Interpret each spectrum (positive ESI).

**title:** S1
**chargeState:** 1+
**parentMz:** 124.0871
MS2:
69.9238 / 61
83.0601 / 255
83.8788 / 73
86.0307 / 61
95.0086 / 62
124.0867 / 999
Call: Composition C6H10N3+; not identified further. Elutes at 0.7 min.

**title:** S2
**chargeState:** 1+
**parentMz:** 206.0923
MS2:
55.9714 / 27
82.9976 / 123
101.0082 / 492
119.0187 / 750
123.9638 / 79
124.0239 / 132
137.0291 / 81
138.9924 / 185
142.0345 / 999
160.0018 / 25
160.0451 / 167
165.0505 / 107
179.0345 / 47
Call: Best ion formula, uncertain: C10H12N3O2+. Another ion of the same compound would help confirm this. Much of the strong signal is not assigned to this ion. Elutes at 0.6 min.

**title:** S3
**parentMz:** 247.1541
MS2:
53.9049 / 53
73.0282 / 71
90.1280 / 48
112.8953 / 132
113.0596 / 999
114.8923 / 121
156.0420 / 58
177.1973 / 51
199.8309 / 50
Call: Best ion formula, uncertain: C12H23O5+. Confidence 0.76. Elutes at 0.6 min.
Peaks:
m/z 113.0596 C6H9O2+
m/z 73.0282 C3H5O2+
Ranked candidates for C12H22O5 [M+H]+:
2-[2-(2-ethoxyethoxy)ethoxy]ethyl 2-methylprop-2-enoate, C=C(C)C(=O)OCCOCCOCCOCC: 11%
other: 89%

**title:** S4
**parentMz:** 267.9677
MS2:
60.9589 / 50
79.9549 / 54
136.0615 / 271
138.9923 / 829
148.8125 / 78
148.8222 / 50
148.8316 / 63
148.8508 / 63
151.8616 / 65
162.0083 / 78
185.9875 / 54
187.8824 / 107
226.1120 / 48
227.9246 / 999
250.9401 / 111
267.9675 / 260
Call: Likely inorganic or metal-containing ion. Confidence 0.80. Elutes at 0.7 min.

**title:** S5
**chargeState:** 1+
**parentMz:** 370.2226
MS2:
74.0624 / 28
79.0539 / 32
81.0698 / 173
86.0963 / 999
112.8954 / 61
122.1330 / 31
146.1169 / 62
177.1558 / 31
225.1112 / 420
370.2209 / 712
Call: Best ion formula, uncertain: C19H32NO6+. Confidence 0.73. Elutes at 0.7 min.
Peaks:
m/z 370.2209 C19H32NO6+ precursor
m/z 146.1169 C7H16NO2+
m/z 86.0963 C5H12N+
m/z 81.0698 C6H9+

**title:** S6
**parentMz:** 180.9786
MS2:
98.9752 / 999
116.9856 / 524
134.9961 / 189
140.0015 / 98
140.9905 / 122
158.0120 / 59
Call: Likely inorganic or metal-containing ion. Confidence 0.80. Elutes at 0.7 min.

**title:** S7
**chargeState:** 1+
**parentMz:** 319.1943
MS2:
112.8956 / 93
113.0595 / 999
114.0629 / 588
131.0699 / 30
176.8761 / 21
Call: Best ion formula, uncertain: C15H28NO6+. What was isolated is the M+1 isotope of that ion. Confidence 0.58. Elutes at 0.6 min.

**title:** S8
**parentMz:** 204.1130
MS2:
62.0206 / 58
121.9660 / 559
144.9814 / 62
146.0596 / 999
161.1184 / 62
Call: Ion C11H14N3O+, likely [M+H]+ of C11H13N3O; structure open. Confidence 0.83. Elutes at 0.7 min.
Peaks:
m/z 146.0596 C9H8NO+
Ranked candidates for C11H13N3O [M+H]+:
4-Aminoantipyrine, Cc1c(N)c(=O)n(-c2ccccc2)n1C: 34%
other: 66%

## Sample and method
Instrument: Thermo Fusion
Run type: standard
Material: metabolite standards
Method: positive ion mode
Project: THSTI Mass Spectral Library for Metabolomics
